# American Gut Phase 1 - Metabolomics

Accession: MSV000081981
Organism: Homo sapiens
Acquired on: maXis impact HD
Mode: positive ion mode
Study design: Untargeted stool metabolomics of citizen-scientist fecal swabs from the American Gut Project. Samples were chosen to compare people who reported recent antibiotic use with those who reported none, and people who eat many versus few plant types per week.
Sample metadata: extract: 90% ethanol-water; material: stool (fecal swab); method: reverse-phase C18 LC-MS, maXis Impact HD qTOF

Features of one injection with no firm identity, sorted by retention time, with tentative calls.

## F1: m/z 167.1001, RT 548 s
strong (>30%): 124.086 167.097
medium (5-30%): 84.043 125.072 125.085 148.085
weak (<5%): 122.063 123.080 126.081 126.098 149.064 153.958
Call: Likely formula C8H11N3O ([M+H]+, ion C8H12N3O+). What was isolated is the M+1 isotope of that ion.

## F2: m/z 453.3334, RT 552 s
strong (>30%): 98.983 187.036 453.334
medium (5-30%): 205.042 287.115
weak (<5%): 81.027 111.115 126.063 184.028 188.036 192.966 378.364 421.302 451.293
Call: Ion formula probably C30H45O3+. A better scan would help confirm this.

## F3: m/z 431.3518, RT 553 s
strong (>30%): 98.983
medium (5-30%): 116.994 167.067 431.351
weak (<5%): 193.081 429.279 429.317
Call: Ion formula probably C28H47O3+. A better scan would help confirm this. Much of the strong signal is not assigned to this ion.

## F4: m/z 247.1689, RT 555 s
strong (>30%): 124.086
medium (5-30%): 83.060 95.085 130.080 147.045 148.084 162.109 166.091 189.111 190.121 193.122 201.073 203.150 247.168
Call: Ion formula probably C16H23O2+. A better scan would help confirm this. Much of the strong signal is not assigned to this ion.

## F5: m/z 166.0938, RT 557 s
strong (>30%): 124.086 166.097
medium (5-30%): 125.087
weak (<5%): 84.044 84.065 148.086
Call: Ion formula probably C10H13O2+. What was isolated is the M+1 isotope of that ion.

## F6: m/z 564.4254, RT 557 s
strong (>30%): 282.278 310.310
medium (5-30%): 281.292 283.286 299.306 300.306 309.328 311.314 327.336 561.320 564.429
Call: Ion formula probably C33H58NO6+.
Assigned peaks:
- 564.429 C33H58NO6+ (precursor)
- 310.310 C20H40NO+
- 282.278 C18H36NO+

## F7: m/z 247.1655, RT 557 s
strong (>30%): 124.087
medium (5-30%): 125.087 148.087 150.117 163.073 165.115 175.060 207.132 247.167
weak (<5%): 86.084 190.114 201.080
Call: The ion is C12H19N6+. A better scan would help confirm this.
Assigned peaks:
- 247.167 C12H19N6+ (precursor)
- 163.073 C6H7N6+ (loss of C6H12)
- 148.087 C8H10N3+ (loss of C4H9N3)
- 124.087 C6H10N3+ (loss of C6H9N3)

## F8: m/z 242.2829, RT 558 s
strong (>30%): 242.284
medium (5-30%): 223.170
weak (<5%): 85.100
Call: Ion formula probably C16H36N+. A better scan would help confirm this.

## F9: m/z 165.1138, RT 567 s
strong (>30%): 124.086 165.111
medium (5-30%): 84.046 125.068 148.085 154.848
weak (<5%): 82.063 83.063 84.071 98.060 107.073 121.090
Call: By mass alone: 124.086 C6H10N3+. Formula candidates: C8H13N4+ (34% of fragment height).

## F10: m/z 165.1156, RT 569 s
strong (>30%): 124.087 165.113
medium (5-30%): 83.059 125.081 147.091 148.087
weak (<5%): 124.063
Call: No annotation.

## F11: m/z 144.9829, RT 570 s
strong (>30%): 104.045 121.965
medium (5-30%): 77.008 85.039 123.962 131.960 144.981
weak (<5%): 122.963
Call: Reads as inorganic or metal-containing ion.

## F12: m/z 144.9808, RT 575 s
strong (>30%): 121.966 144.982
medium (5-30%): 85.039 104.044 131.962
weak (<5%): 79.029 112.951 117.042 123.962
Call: Ion formula probably C2H7ClO3P+. A better scan would help confirm this. Much of the strong signal is not assigned to this ion.

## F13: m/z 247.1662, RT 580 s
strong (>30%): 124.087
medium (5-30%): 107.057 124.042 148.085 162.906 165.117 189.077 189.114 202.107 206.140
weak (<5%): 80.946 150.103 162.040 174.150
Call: Ion formula probably C12H19N6+. A better scan would help confirm this.
Assigned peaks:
- 206.140 C10H16N5+ (loss of C2H3N)
- 202.107 C10H12N5+ (loss of C2H7N)
- 150.103 C8H12N3+ (loss of C4H7N3)
- 124.087 C6H10N3+ (loss of C6H9N3)

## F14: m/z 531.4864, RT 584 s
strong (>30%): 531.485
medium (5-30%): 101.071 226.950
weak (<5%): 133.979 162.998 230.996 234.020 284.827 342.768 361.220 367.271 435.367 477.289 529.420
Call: Ion formula probably C32H64N2NaO2+. This ion alone may not settle the call.

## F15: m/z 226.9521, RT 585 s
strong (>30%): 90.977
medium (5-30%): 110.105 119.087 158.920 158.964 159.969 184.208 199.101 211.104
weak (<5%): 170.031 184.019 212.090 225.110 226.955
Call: Reads as salt cluster ion (C3H3O6Na4+). A better scan would help confirm this.

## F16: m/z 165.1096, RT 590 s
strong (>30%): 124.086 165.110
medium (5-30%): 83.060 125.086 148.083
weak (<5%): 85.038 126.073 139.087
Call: Losses from the precursor: NH3 to 148.083. By mass alone: 83.060 C4H7N2+.

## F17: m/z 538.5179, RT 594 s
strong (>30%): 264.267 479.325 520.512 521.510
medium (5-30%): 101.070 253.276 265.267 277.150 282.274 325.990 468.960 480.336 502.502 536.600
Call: Likely formula C34H67NO3 ([M+H]+, ion C34H68NO3+).

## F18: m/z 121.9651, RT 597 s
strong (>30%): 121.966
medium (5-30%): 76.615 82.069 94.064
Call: Reads as inorganic or metal-containing ion. A better scan would help confirm this.

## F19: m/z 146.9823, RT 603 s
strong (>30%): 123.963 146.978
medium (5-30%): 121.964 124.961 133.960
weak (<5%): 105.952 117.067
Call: Reads as inorganic or metal-containing ion.

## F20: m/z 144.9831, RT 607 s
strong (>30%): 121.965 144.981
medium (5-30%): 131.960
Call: Ion formula probably C5H2N2NaS+. A better scan would help confirm this. Much of the strong signal is not assigned to this ion.

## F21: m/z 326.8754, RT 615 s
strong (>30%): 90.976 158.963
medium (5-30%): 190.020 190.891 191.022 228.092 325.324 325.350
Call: Reads as salt cluster ion (C2H4O4Cl2F3Na3K+). A better scan would help confirm this.

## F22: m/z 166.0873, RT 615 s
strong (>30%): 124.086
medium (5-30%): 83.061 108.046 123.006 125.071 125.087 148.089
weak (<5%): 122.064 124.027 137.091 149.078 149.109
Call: No confident match or formula.

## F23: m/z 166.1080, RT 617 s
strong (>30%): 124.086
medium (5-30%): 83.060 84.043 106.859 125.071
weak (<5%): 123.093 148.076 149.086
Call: Likely formula C7H11N5 ([M+H]+, ion C7H12N5+). A better scan would help confirm this.
Assigned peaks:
- 124.086 C6H10N3+ (loss of CH2N2)
- 83.060 C4H7N2+ (loss of C3H5N3)
Candidates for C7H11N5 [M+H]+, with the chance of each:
- 15% 2-(4,6-dimethylpyrimidin-2-yl)guanidine, Cc1cc(C)nc(N=C(N)N)n1
- 6% 2-(2,6-dimethylpyrimidin-4-yl)guanidine, Cc1cc(N=C(N)N)nc(C)n1
- 79% other

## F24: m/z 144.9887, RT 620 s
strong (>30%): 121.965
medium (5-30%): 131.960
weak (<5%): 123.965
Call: Reads as inorganic or metal-containing ion.

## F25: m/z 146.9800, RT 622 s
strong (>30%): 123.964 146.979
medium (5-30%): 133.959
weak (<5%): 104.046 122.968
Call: Reads as inorganic or metal-containing ion.

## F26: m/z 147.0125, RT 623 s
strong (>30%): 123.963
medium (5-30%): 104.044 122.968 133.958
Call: Reads as inorganic or metal-containing ion.

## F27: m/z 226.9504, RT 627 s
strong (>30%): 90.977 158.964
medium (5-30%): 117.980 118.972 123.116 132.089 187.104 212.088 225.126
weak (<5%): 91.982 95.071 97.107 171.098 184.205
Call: Reads as salt cluster ion (C3H3O6Na4+). A better scan would help confirm this.

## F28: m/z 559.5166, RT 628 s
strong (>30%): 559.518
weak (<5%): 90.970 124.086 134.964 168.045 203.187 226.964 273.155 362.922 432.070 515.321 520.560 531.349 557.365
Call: Ion formula probably C34H68N2NaO2+. This ion alone may not settle the call.

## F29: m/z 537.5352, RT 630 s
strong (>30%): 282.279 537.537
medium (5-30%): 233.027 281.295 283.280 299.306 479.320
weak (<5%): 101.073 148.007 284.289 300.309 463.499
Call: Likely formula C34H68N2O2 ([M+H]+, ion C34H69N2O2+). A better scan would help confirm this.
Assigned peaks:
- 537.537 C34H69N2O2+ (precursor)
- 463.499 C31H63N2+ (loss of C3H6O2)
- 299.306 C18H39N2O+
- 282.279 C18H36NO+
- 281.295 C18H37N2+
Candidates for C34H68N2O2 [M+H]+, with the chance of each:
- 24% N-[2-(hexadecanoylamino)ethyl]hexadecanamide, CCCCCCCCCCCCCCCC(=O)NCCNC(=O)CCCCCCCCCCCCCCC
- 4% 2-hexyl-N-[2-(2-hexyldecanoylamino)ethyl]decanamide, CCCCCCCCC(CCCCCC)C(=O)NCCNC(=O)C(CCCCCC)CCCCCCCC
- 72% other
